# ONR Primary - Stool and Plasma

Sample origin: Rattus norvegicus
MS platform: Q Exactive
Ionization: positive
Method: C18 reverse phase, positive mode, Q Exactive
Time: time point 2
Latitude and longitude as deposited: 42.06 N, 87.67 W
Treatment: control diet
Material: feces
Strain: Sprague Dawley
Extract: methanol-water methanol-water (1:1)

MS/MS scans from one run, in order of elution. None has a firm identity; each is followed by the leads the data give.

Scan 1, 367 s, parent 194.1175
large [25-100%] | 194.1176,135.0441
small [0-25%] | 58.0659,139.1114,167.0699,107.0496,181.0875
[M]+ of C11H16NO2; best candidate, uncertain: (4-carboxyphenyl)methyl-trimethylazanium, C[N+](C)(C)Cc1ccc(C(=O)O)cc1. Estimated probability 0.55.
Fragment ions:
58.0659 C3H8N+
107.0496 C7H7O+
135.0441 C8H7O2+
139.1114 C9H15O+
194.1176 C11H16NO2+ (precursor)
Possible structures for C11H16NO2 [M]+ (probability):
(4-carboxyphenyl)methyl-trimethylazanium, C[N+](C)(C)Cc1ccc(C(=O)O)cc1 55%
(3-carboxyphenyl)methyl-trimethylazanium, C[N+](C)(C)Cc1cccc(C(=O)O)c1 6%
something else 39%

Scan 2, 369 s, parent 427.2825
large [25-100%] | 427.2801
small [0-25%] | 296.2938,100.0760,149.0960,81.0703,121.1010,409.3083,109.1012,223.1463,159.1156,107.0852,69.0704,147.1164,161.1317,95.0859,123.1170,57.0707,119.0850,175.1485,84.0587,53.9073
C25H40NaO4+; most likely C25H40O4 as [M+Na]+. No structure assigned. This scan alone may not settle the call. Estimated probability 0.71.
Fragment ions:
57.0707 C4H9+
69.0704 C5H9+
81.0703 C6H9+
95.0859 C7H11+
107.0852 C8H11+
109.1012 C8H13+
119.0850 C9H11+
121.1010 C9H13+
123.1170 C9H15+
147.1164 C11H15+
149.0960 C10H13O+
175.1485 C13H19+
427.2801 C25H40NaO4+ (precursor)

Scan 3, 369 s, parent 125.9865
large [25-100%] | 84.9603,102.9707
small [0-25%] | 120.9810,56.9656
Reads as calcium adduct ion (CaC3H4NO2+). Estimated probability 0.65.

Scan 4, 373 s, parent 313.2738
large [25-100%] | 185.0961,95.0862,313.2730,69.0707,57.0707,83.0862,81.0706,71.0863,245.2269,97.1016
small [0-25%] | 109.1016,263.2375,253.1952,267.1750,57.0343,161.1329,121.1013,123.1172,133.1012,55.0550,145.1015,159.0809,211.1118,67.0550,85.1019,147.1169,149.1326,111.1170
The ion is C19H37O3+. Estimated probability 1.00.
Fragment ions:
55.0550 C4H7+
57.0343 C3H5O+
57.0707 C4H9+
67.0550 C5H7+
69.0707 C5H9+
71.0863 C5H11+
81.0706 C6H9+
83.0862 C6H11+
85.1019 C6H13+
95.0862 C7H11+
97.1016 C7H13+
109.1016 C8H13+
111.1170 C8H15+
121.1013 C9H13+
123.1172 C9H15+
133.1012 C10H13+
145.1015 C11H13+
147.1169 C11H15+
149.1326 C11H17+
161.1329 C12H17+
245.2269 C18H29+
263.2375 C18H31O+
313.2730 C19H37O3+ (precursor)

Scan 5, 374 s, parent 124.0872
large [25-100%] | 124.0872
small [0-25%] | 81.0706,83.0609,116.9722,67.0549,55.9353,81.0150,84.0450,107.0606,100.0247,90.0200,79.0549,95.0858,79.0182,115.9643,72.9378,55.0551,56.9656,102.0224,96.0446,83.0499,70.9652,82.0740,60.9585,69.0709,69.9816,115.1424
The ion is C6H10N3+.

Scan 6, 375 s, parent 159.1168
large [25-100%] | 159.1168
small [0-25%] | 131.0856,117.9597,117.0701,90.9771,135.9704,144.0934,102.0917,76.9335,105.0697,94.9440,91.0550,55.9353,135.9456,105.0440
The ion is C12H15+. This scan alone may not settle the call.

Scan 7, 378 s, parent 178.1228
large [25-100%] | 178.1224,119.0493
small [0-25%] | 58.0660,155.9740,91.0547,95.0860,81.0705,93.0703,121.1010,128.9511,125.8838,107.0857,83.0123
C11H16NO+; most likely C11H16NO as [M]+. No structure assigned. Estimated probability 0.86.
Fragment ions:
58.0660 C3H8N+
81.0705 C6H9+
91.0547 C7H7+
93.0703 C7H9+
95.0860 C7H11+
107.0857 C8H11+
119.0493 C8H7O+
121.1010 C9H13+
178.1224 C11H16NO+ (precursor)
Possible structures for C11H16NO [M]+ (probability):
(2-formylphenyl)methyl-trimethylazanium, C[N+](C)(C)Cc1ccccc1C=O 35%
trimethyl(phenacyl)azanium, C[N+](C)(C)CC(=O)c1ccccc1 14%
(3-formylphenyl)methyl-trimethylazanium, C[N+](C)(C)Cc1cccc(C=O)c1 12%
(4-formylphenyl)methyl-trimethylazanium, C[N+](C)(C)Cc1ccc(C=O)cc1 10%
something else 29%

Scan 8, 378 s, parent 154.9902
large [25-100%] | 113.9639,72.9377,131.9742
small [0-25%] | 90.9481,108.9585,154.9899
Reads as inorganic or metal-containing ion. Estimated probability 0.80.
